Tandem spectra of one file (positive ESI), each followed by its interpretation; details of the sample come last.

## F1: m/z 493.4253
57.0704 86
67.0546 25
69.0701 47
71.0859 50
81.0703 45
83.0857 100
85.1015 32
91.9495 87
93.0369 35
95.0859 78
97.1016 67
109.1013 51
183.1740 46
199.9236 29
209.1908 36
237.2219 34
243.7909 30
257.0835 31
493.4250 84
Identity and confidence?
Tentative composition C31H57O4+. Elutes at 1099 s. Energy setting: 27.5.
Fragment ions: 57.0704: C4H9+; 67.0546: C5H7+; 69.0701: C5H9+; 71.0859: C5H11+; 81.0703: C6H9+; 83.0857: C6H11+; 85.1015: C6H13+; 95.0859: C7H11+; 97.1016: C7H13+; 109.1013: C8H13+; 183.1740: C12H23O+; 209.1908: C14H25O+; 237.2219: C16H29O+; 493.4250: C31H57O4+ (precursor)

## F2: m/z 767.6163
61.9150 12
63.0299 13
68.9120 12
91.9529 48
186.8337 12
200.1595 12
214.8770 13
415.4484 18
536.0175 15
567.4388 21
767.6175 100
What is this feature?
The ion is C47H84NaO6+. A better scan would help confirm this. Much of the strong signal is not assigned to this ion. Elutes at 1106 s. Energy setting: 27.5.

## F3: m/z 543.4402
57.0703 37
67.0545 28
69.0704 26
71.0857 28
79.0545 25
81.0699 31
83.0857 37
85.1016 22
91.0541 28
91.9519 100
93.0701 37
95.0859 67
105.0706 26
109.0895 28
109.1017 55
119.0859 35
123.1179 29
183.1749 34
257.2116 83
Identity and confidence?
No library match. Formula: undetermined. Low-mass fragments fit 123.1179 C9H15+, 119.0859 C9H11+, 109.1017 C8H13+, 105.0706 C8H9+, 95.0859 C7H11+, 93.0701 C7H9+, 85.1016 C6H13+, 83.0857 C6H11+, 81.0699 C6H9+, 79.0545 C6H7+, 71.0857 C5H11+, 69.0704 C5H9+, 67.0545 C5H7+, 57.0703 C4H9+. Elutes at 1102 s. Energy setting: 27.5.

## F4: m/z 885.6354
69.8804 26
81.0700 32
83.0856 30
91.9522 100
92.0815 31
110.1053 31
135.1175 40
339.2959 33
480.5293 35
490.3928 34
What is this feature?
The ion is C55H90KO6+. Another ion of the same compound would help confirm this. Much of the strong signal is not assigned to this ion. Elutes at 1104 s. Energy setting: 27.5.

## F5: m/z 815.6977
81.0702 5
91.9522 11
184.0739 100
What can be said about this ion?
Ion C47H96N2O6P+, likely [M+H]+ of C47H95N2O6P; structure open. Likely class: Sphingolipids. (p = 0.80) The spectrum may be mixed. Elutes at 1104 s. Energy setting: 27.5.
Fragment ions: 81.0702: C6H9+; 184.0739: C5H15NO4P+

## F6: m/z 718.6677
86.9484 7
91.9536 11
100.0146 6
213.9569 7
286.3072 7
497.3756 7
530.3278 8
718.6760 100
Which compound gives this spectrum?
The ion is C44H89NNaO4+. Another ion of the same compound would help confirm this. Elutes at 1105 s. Energy setting: 27.5.

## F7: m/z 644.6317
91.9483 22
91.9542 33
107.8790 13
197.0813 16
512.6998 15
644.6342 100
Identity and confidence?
The ion is C41H83NNaO2+. Another ion of the same compound would help confirm this. Elutes at 1102 s. Energy setting: 27.5.

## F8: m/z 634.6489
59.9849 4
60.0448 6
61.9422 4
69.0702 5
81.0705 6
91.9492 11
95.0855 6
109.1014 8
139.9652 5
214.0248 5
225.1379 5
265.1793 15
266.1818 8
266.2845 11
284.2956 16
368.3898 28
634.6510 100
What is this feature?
Probably Cer 42:0;O2, C42H85NO3, as [M+H-H2O]+. (p = 0.71). Elutes at 1106 s. Energy setting: 27.5.
Fragment ions: 60.0448: C2H6NO+; 69.0702: C5H9+; 81.0705: C6H9+; 95.0855: C7H11+; 109.1014: C8H13+; 266.2845: C18H36N+; 284.2956: C18H38NO+; 368.3898: C24H50NO+; 634.6510: C42H84NO2+ (precursor)

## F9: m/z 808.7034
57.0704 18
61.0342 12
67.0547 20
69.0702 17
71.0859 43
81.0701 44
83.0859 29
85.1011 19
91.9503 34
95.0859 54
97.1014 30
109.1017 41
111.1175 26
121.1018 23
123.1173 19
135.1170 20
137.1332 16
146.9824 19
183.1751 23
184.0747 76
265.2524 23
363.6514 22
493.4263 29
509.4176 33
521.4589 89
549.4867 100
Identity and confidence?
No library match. Formula: undetermined. Low-mass fragments fit 137.1332 C10H17+, 135.1170 C10H15+, 123.1173 C9H15+, 121.1018 C9H13+, 111.1175 C8H15+, 109.1017 C8H13+, 97.1014 C7H13+, 95.0859 C7H11+, 85.1011 C6H13+, 83.0859 C6H11+, 81.0701 C6H9+, 71.0859 C5H11+, 69.0702 C5H9+, 67.0547 C5H7+, 57.0704 C4H9+. Elutes at 1107 s. Energy setting: 27.5.

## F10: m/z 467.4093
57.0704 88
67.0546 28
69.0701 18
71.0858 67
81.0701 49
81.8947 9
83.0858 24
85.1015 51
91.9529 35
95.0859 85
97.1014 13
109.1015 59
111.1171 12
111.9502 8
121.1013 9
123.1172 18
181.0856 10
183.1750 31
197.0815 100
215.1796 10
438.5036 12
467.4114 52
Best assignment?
Tentative composition C29H55O4+. Likely class: Glycerolipids. May be an in-source fragment. (p = 0.79). Elutes at 1104 s. Energy setting: 27.5.
Fragment ions: 57.0704: C4H9+; 67.0546: C5H7+; 69.0701: C5H9+; 71.0858: C5H11+; 81.0701: C6H9+; 83.0858: C6H11+; 85.1015: C6H13+; 95.0859: C7H11+; 97.1014: C7H13+; 109.1015: C8H13+; 111.1171: C8H15+; 121.1013: C9H13+; 123.1172: C9H15+; 181.0856: C10H13O3+; 183.1750: C12H23O+; 215.1796: C16H23+; 467.4114: C29H55O4+ (precursor)

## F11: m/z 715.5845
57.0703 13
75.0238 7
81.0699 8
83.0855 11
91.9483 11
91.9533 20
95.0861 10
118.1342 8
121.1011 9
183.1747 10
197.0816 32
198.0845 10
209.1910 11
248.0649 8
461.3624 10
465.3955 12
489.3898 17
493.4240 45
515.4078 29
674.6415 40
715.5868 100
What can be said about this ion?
Tentative composition C43H80NaO6+. Elutes at 1101 s. Energy setting: 27.5.
Fragment ions: 57.0703: C4H9+; 81.0699: C6H9+; 83.0855: C6H11+; 95.0861: C7H11+; 121.1011: C9H13+; 183.1747: C12H23O+; 197.0816: C10H13O4+; 209.1910: C14H25O+; 489.3898: C29H54NaO4+; 515.4078: C31H56NaO4+; 715.5868: C43H80NaO6+ (precursor)

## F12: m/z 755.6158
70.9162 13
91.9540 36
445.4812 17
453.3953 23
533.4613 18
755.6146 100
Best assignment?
The ion is C46H84NaO6+. Another ion of the same compound would help confirm this. (p = 0.94). Elutes at 1101 s. Energy setting: 27.5.
Fragment ions: 445.4812: C32H61+; 533.4613: C34H61O4+; 755.6146: C46H84NaO6+ (precursor)

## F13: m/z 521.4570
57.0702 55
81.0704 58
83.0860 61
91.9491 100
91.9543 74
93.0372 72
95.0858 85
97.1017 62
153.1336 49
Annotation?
Tentative composition C33H61O4+. (p = 0.81). Elutes at 1107 s. Energy setting: 27.5.
Fragment ions: 57.0702: C4H9+; 81.0704: C6H9+; 83.0860: C6H11+; 95.0858: C7H11+; 97.1017: C7H13+

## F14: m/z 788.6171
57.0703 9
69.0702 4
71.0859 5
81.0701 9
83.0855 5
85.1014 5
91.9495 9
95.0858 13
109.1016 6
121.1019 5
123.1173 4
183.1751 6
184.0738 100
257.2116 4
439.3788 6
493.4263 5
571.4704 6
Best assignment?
Probably PC 36:1, C44H86NO8P, as [M+H]+. (p = 0.83) The spectrum may be mixed. Elutes at 1101 s. Energy setting: 27.5.
Fragment ions: 57.0703: C4H9+; 69.0702: C5H9+; 71.0859: C5H11+; 81.0701: C6H9+; 83.0855: C6H11+; 85.1014: C6H13+; 95.0858: C7H11+; 109.1016: C8H13+; 121.1019: C9H13+; 123.1173: C9H15+; 183.1751: C12H23O+; 184.0738: C5H15NO4P+; 257.2116: C15H29O3+; 439.3788: C27H51O4+; 493.4263: C31H57O4+

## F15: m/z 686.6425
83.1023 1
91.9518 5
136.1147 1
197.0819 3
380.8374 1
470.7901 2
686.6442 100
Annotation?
Tentative composition C43H85NNaO3+. Another ion of the same compound would help confirm this. Elutes at 1101 s. Energy setting: 27.5.

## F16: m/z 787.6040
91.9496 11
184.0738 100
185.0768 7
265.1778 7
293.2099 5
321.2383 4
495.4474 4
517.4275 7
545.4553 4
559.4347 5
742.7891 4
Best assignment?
The ion is C44H85NO8P+. Likely class: Glycerophospholipids. The selected precursor is its M+1 isotope peak. (p = 0.96) The spectrum may be mixed. Elutes at 1104 s. Energy setting: 27.5.

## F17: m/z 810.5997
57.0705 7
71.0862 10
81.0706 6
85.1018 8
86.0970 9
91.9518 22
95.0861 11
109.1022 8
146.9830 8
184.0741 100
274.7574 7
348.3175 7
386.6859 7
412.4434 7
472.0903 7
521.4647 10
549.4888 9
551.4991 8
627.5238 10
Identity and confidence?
Probably PC 38:4, C46H84NO8P, as [M+H]+. A better scan would help confirm this. (p = 0.79) The spectrum may be mixed. Elutes at 1099 s. Energy setting: 27.5.
Fragment ions: 57.0705: C4H9+; 71.0862: C5H11+; 81.0706: C6H9+; 85.1018: C6H13+; 86.0970: C5H12N+; 95.0861: C7H11+; 109.1022: C8H13+; 184.0741: C5H15NO4P+; 549.4888: C35H65O4+

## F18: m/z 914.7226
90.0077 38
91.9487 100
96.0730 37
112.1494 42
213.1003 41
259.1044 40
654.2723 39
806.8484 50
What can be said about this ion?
Tentative composition C59H96NO6+. A better scan would help confirm this. Much of the strong signal is not assigned to this ion. Elutes at 1105 s. Energy setting: 27.5.

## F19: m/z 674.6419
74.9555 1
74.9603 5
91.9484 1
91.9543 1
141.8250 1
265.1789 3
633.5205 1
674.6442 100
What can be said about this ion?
Likely inorganic or metal-containing ion. (p = 0.80). Elutes at 1101 s. Energy setting: 27.5.

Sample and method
Species: Mus musculus
MS platform: Thermo Q Exactive Orbitrap
Study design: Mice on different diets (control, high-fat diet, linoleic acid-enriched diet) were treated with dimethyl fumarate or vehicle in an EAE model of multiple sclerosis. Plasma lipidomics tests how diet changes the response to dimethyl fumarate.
Sample: material: blood plasma; treatment: vehicle; medium: linoleic acid-enriched diet; diet: LA; chromatography: Reversed phase; Thermo Acclaim C30 (150 x 2.1mm,3um)
Project: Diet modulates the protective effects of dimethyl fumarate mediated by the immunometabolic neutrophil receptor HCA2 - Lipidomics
